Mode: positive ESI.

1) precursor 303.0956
> 60.0814 14 = C3H10N+
> 69.0703 10 = C5H9+
> 72.0812 9 = C4H10N+
> 84.0810 7 = C5H10N+
> 85.0286 47 = C4H5O2+
> 86.0967 19 = C5H12N+
> 90.9768 24
> 97.0651 8 = C6H9O+
> 105.0338 12 = C7H5O+
> 105.0703 24 = C8H9+
> 111.1171 23
> 115.0754 8 = C6H11O2+
> 125.0600 22 = C7H9O2+
> 143.0707 28 = C7H11O3+
> 156.0271 37 = C4H7NNaO4+
> 158.1179 8
> 161.0813 12 = C7H13O4+
> 163.0758 29 = C10H11O2+
> 188.0684 30 = C9H11NNaO2+
> 197.8911 9
> 208.8835 7
> 227.0917 8 = C11H15O5+ (loss of C2HN2Na)
> 235.8706 8
> 245.1027 9 = C12H16NNaO3+•
> 253.8810 20
> 285.1238 16
> 286.0692 8 = C13H13NNaO5+ (loss of NH3)
> 303.0956 100 = precursor
Which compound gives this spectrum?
Tentatively Asp-Phe, NC(CC(=O)O)C(=O)NC(Cc1ccccc1)C(=O)O or a related isomer (C13H16N2O5, [M+Na]+). Confidence 0.57. Observed at 1.2 min.
Possible structures for C13H16N2O5 [M+Na]+ (probability): Asp-Phe, NC(CC(=O)O)C(=O)NC(Cc1ccccc1)C(=O)O (27%) | H-phe-asp-oh, NC(Cc1ccccc1)C(=O)NC(CC(=O)O)C(=O)O (11%) | other (62%)

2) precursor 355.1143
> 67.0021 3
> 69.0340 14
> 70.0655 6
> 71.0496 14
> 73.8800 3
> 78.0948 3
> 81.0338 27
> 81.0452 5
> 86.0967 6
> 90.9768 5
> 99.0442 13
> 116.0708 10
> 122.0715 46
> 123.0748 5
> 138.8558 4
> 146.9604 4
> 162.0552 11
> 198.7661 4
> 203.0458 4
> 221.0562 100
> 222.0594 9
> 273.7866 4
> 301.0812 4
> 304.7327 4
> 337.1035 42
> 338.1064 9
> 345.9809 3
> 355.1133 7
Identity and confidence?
Neutral losses: H2O to 337.1035. By mass alone: 122.0715 C6H8N3+, 116.0708 C5H10NO2+, 99.0442 C5H7O2+, 86.0967 C5H12N+, 81.0338 C5H5O+, 71.0496 C4H7O+, 70.0655 C4H8N+, 69.0340 C4H5O+. Observed at 1.2 min.

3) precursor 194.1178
> 58.0657 19 = C3H8N+
> 59.0497 5 = C3H7O+
> 70.0655 4 = C4H8N+
> 73.0288 4 = C3H5O2+
> 82.9334 3
> 83.9301 2
> 89.0599 19
> 105.0701 26 = C8H9+ (loss of C3H7NO2)
> 106.0737 3
> 109.9592 2
> 131.9511 3
> 133.0860 4
> 135.0443 50 = C8H7O2+ (loss of C3H9N)
> 136.0480 4
> 137.0602 3 = C8H9O2+ (loss of C3H7N)
> 141.9708 6
> 142.9785 7
> 145.0287 3
> 148.1124 5 = C10H14N+ (loss of CH2O2)
> 149.9618 4
> 170.9142 3
> 170.9735 6
> 172.9779 3
> 177.0550 8
> 178.0506 3
> 178.9506 3
> 188.9249 6
> 194.1179 100 = precursor
Which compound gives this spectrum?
Best ion formula, uncertain: C11H16NO2+. Confidence 0.66. Observed at 1.2 min.
Possible structures for C11H16NO2 [M]+ (probability): (3-carboxyphenyl)methyl-trimethylazanium, C[N+](C)(C)Cc1cccc(C(=O)O)c1 (34%) | (4-carboxyphenyl)methyl-trimethylazanium, C[N+](C)(C)Cc1ccc(C(=O)O)cc1 (5%) | other (61%)

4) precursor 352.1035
> 70.0657 4
> 81.0338 8 = C5H5O+
> 84.0811 6 = C5H10N+
> 85.0286 6 = C4H5O2+
> 86.0966 3
> 99.0443 3
> 101.8919 2
> 109.0287 7 = C6H5O2+
> 110.0715 2
> 112.0760 2
> 122.0715 10
> 127.0393 13 = C6H7O3+
> 128.0320 12
> 136.0620 5
> 141.0913 5 = C8H13O2+
> 144.0294 3
> 146.0599 3
> 146.0693 2
> 150.1743 2
> 162.0552 100 = C9H8NO2+
> 163.0587 8
> 190.0502 24 = C10H8NO3+
> 191.0525 3
> 208.0610 15 = C10H10NO4+
> 219.1107 3
> 247.1067 4
> 270.0761 11 = C15H12NO4+ (loss of CH6O4)
> 324.3483 2
Identity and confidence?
Composition C16H18NO8+; not identified further. A better scan would help confirm this. Confidence 0.95. Observed at 1.2 min.

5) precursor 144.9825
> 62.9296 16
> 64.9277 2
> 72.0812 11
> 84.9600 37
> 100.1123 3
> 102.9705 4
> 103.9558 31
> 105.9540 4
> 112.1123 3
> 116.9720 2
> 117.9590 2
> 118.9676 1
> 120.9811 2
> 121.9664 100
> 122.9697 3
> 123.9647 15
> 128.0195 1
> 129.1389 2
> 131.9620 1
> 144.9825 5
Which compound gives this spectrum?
Reads as inorganic or metal-containing ion. Confidence 0.80. Observed at 1.2 min.

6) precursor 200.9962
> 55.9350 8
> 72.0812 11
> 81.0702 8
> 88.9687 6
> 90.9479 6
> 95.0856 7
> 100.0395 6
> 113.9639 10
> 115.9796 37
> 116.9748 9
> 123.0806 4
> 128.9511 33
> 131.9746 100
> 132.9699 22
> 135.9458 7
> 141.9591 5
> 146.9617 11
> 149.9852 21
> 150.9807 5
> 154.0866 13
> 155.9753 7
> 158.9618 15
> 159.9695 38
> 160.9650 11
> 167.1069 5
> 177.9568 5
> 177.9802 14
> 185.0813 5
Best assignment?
Reads as inorganic or metal-containing ion. Confidence 0.80. Observed at 1.3 min.

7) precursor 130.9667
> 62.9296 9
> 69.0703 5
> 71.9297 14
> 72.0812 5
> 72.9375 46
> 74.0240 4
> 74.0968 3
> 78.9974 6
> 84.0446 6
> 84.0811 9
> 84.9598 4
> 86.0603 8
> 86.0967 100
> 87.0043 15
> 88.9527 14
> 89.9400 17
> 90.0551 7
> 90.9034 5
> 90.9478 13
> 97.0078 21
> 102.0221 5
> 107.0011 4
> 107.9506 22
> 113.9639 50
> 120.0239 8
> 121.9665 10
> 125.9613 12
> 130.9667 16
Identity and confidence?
Probably not a sample metabolite as such: iron adduct ion, FeC2H5NO2+. Confidence 0.97. Observed at 1.3 min.

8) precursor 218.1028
> 55.0184 2
> 55.0548 5 = C4H7+
> 72.0812 100 = C4H10N+ valine immonium
> 73.0287 5 = C3H5O2+
> 73.0845 5
> 83.0494 1
> 86.0967 1
> 97.0653 1
> 100.0395 14 = C4H6NO2+
> 101.0236 44 = C4H5O3+ from *C(=O)CCC(=O)O
> 101.0599 2
> 102.0269 1
> 111.0443 3
> 118.0864 20 = C5H12NO2+ from *NC(C(=O)O)C(C)C
> 135.0805 2
> 153.0915 1
> 154.0865 48 = C8H12NO2+ (loss of CH2O2 + H2O)
> 155.0705 3
> 155.0898 4
> 172.0971 34 = C8H14NO3+ (loss of CH2O2)
> 173.0810 2
> 173.1006 3
> 176.9723 2
> 183.1022 2
> 200.0920 16 = C9H14NO4+ (loss of H2O)
> 201.0953 2
> 203.1437 1
> 218.1025 1 = precursor
Which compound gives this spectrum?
[M+H]+ of C9H15NO5, probably 2-(3-carboxypropanoylamino)-3-methylbutanoic acid, CC(C)C(NC(=O)CCC(=O)O)C(=O)O. Likely class: Carboxylic acids and derivatives. Confidence 0.72. Observed at 1.3 min.
Possible structures for C9H15NO5 [M+H]+ (probability): 2-(3-carboxypropanoylamino)-3-methylbutanoic acid, CC(C)C(NC(=O)CCC(=O)O)C(=O)O (72%) | other (28%)

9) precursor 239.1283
> 57.0341 3
> 59.0497 39 = C3H7O+
> 60.0813 5
> 73.0288 3
> 89.0599 4 = C4H9O2+
> 91.0543 2
> 95.0493 2
> 97.9677 2
> 101.0599 22 = C5H9O2+
> 105.0337 100 = C7H5O+
> 106.0370 7
> 107.0495 2
> 109.0649 2
> 123.0442 2
> 133.0861 2
> 134.0968 4
> 137.0599 3
> 141.0161 3
> 149.0601 39 = C9H9O2+ (loss of C4H10O2)
> 150.0632 4
> 156.8717 2
> 163.0757 82 = C10H11O2+ (loss of C3H8O2)
> 164.0791 8
> 180.0658 2
> 181.0501 4
> 193.9302 3
> 216.9513 2
> 221.1400 2
What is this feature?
Likely formula C13H18O4 ([M+H]+, ion C13H19O4+). Confidence 0.71. Observed at 1.3 min.

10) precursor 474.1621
> 69.0339 5 = C4H5O+
> 77.0009 3
> 85.0287 3
> 86.0966 4
> 109.0286 9 = C6H5O2+
> 112.0918 2
> 122.0271 3
> 127.0392 9 = C6H7O3+
> 140.0084 3
> 162.0553 100 = C9H8NO2+
> 163.0587 6
> 163.8000 3
> 190.0503 22 = C10H8NO3+
> 208.0608 31 = C10H10NO4+
> 251.0699 3
> 457.8906 3
What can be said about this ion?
Best ion formula, uncertain: C20H28NO12+. Confidence 0.66. Observed at 1.3 min.

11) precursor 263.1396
> 65.9328 2
> 70.0656 100 = C4H8N+
> 71.0688 4
> 72.0813 1
> 86.0966 2
> 97.0649 3
> 120.0811 3
> 122.0715 16
> 135.0806 3
> 144.0479 5
> 166.0863 4
> 208.8830 3
> 223.0297 3
> 226.9477 2
> 228.2535 2
> 237.1996 2
> 263.1395 22 = precursor
Annotation?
Tentatively Prolylyphenylalanine, O=C(O)C(Cc1ccccc1)NC(=O)C1CCCN1 or a related isomer (C14H18N2O3, [M+H]+). Likely class: Carboxylic acids and derivatives. Confidence 0.70. Observed at 1.4 min.
Possible structures for C14H18N2O3 [M+H]+ (probability): Prolylyphenylalanine, O=C(O)C(Cc1ccccc1)NC(=O)C1CCCN1 (70%) | other (30%)

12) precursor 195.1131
> 58.0657 14 = C3H8N+
> 70.0656 6 = C4H8N+
> 73.0288 8 = C3H5O2+
> 83.9300 3
> 89.0599 19
> 98.9844 3
> 109.9590 4
> 110.0966 7 = C7H12N+ (loss of C3H3NO2)
> 112.1124 4 = C7H14N+ (loss of C3HNO2)
> 125.9645 4
> 126.9722 5
> 127.9796 5
> 131.9511 4
> 133.0862 4
> 135.0444 34 = C8H7O2+ (loss of C2H8N2)
> 136.0477 3
> 138.0666 3
> 139.1232 100 = C8H15N2+ (loss of C2O2)
> 140.1266 7
> 140.9518 3
> 149.0964 3
> 149.1076 8 = C9H13N2+ (loss of CH2O2)
> 149.9617 4
> 155.9745 7
> 167.1182 54 = C9H15N2O+ (loss of CO)
> 168.1217 6
> 172.9779 8
> 195.1132 9 = precursor
What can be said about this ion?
Tentatively O=C1C2CCCN2C(=O)C2CCCN12 or a related isomer (C10H14N2O2, [M+H]+). Confidence 0.54. Observed at 1.4 min.
Possible structures for C10H14N2O2 [M+H]+ (probability): O=C1C2CCCN2C(=O)C2CCCN12 (54%) | other (46%)

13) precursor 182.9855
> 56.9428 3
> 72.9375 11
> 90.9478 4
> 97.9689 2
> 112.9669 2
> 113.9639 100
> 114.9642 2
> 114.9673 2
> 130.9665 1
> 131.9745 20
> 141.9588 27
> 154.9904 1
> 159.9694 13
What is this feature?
Reads as inorganic or metal-containing ion. Confidence 0.80. Observed at 1.4 min.

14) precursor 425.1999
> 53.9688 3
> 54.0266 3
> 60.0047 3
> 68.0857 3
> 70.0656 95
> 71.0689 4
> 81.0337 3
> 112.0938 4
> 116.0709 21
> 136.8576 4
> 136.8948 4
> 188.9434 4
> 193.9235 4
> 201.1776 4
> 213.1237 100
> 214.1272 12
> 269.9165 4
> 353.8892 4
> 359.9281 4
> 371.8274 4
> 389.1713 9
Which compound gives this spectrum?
By mass alone: 116.0709 C5H10NO2+, 70.0656 C4H8N+. Possible markers: 70.0656 (proline immonium). Observed at 1.4 min.

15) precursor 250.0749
> 56.0501 47 = C3H6N+
> 59.0496 8 = C3H7O+
> 61.0112 26 = C2H5S+
> 73.0289 7 = C3H5O2+
> 95.0856 6 = C7H11+
> 101.0235 43 = C4H5O3+ from *C(=O)CCC(=O)O
> 102.0551 17 = C4H8NO2+
> 104.0530 100 = C4H10NS+
> 120.0811 37 = C8H10N+
> 121.0835 4
> 126.0551 6 = C6H8NO2+
> 126.8459 4
> 133.0320 36 = C5H9O2S+ from *C(CCSC)C(=O)O
> 138.0553 8 = C7H8NO2+
> 140.1071 6 = C8H14NO+
> 144.0477 7 = C6H10NOS+
> 150.0587 34 = C5H12NO2S+ from *NC(CCSC)C(=O)O
> 151.0758 4
> 156.0658 11 = C7H10NO3+ (loss of C2H6O2S)
> 184.0606 24 = C8H10NO4+ (loss of CH6OS)
> 197.1432 4
> 202.0711 16 = C8H12NO5+ (loss of CH4S)
> 204.0694 26 = C8H14NO3S+ (loss of CH2O2)
> 206.9173 4
> 208.9434 4
> 224.9279 11
> 226.9235 27
> 232.0634 8 = C9H14NO4S+ (loss of H2O)
Annotation?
[M+H]+ of C9H15NO5S, probably N-succinyl methionine, CSCCC(NC(=O)CCC(=O)O)C(=O)O. Confidence 0.74. Observed at 1.4 min.
Possible structures for C9H15NO5S [M+H]+ (probability): N-succinyl methionine, CSCCC(NC(=O)CCC(=O)O)C(=O)O (74%) | other (26%)

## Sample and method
Organism or sample type: Mus musculus
Instrument: Q Exactive
This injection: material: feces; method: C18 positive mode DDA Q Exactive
Dataset: Maternal Infant Mouse Antibiotics
Repository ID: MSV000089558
